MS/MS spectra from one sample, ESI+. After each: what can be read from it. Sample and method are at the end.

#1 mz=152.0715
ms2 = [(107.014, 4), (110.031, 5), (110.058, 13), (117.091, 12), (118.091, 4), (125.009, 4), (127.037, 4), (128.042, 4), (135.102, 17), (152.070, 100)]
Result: Neutral losses: C2H7N to 107.014. No confident formula. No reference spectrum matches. Elutes at 0.8 min.

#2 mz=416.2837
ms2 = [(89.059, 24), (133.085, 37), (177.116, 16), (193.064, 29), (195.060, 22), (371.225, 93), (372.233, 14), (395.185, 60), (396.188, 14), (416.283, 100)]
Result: Neutral losses: C2H7N to 371.225. Fragments with one fitting formula: 133.085 C6H13O3+, 89.059 C4H9O2+. No confident formula. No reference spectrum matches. Elutes at 2.3 min.

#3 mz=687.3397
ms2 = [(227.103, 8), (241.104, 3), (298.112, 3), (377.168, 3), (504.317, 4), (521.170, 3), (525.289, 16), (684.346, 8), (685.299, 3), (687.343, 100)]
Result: Ion formula probably C28H56NaO17+. This scan alone may not settle the call. Elutes at 2.5 min.

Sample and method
Sample origin: Homo sapiens
Acquired on: maXis
Sample: material: feces
Title: Danone fermentation study
